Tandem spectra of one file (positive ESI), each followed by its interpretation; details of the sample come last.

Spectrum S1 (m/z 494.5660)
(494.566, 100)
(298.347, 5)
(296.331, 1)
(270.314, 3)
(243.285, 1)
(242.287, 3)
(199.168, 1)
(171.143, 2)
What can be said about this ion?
Best ion formula, uncertain: C34H72N+. RT 740 s.
Fragment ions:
494.566 = C34H72N+ precursor
298.347 = C20H44N+
296.331 = C20H42N+
270.314 = C18H40N+
242.287 = C16H36N+

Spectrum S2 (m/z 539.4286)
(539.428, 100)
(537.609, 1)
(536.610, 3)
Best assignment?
Best ion formula, uncertain: C30H60NaO6+. This ion alone may not settle the call. RT 732 s.

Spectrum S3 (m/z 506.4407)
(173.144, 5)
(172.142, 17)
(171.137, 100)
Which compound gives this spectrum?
Best ion formula, uncertain: C28H60NO6+. RT 696 s.
Fragment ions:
171.137 = C10H19O2+

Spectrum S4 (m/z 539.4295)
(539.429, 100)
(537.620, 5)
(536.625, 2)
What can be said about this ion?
Best ion formula, uncertain: C30H60NaO6+. This ion alone may not settle the call. RT 734 s.

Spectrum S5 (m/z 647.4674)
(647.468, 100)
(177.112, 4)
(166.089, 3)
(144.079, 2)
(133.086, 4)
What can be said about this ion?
Ion C33H68NaO10+, likely [M+Na]+ of C33H68O10; structure open. This scan alone may not settle the call. RT 595 s.
Fragment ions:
647.468 = C33H68NaO10+ precursor
133.086 = C6H13O3+
Ranked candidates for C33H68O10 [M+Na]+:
CCCCCCCCCCCCCCCOCCOCCOCCOCCOCCOCCOCCOCCOCCO, p=0.17
CCCCCCCCCCCCOCC(C)OCC(C)OCC(C)OCCOCCOCCOCCOCCOCCO, p=0.07
CCCCCCCCCCCCCOCCOCCOCCOCCOCCOCCOCCOCCOCCOCC, p=0.06
other, p=0.70

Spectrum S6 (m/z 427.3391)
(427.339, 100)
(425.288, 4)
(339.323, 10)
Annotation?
[M+Na]+ of C23H48O5; a weak lead is 2-[2-[2-(2-pentadecoxyethoxy)ethoxy]ethoxy]ethanol, CCCCCCCCCCCCCCCOCCOCCOCCOCCO or something close to it. This ion alone may not settle the call. RT 593 s.
Fragment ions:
427.339 = C23H48NaO5+ precursor
339.323 = C22H43O2+ (CH5NaO3 lost)

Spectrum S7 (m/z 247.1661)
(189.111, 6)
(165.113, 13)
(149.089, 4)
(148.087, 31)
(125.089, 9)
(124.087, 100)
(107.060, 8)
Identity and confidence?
Best ion formula, uncertain: C12H19N6+. RT 854 s.
Fragment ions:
189.111 = C10H13N4+ (C2H6N2 lost)
165.113 = C8H13N4+ (C4H6N2 lost)
148.087 = C8H10N3+ (C4H9N3 lost)
124.087 = C6H10N3+
107.060 = C6H7N2+

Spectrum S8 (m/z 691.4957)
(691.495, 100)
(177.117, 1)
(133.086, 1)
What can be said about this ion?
Ion C35H72NaO11+, likely [M+Na]+ of C35H72O11; structure open. This ion alone may not settle the call. RT 595 s.
Fragment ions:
691.495 = C35H72NaO11+ precursor
133.086 = C6H13O3+

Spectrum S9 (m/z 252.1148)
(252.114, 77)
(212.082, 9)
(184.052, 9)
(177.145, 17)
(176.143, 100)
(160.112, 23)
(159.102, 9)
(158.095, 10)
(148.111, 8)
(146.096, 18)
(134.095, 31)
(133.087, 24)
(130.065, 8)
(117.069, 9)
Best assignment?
Candidate ion formulas, none certain: C14H19ClNO+ (score 0.44, explains 91%). RT 854 s.

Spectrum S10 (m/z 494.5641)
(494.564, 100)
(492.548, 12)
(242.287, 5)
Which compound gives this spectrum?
Best ion formula, uncertain: C34H72N+. This scan alone may not settle the call. RT 719 s.

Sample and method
Organism listed for the study: Homo sapiens
MS platform: maXis
Material: child mattress dust
Health: no asthma
Study: Mattress Dust
Tags: asthma
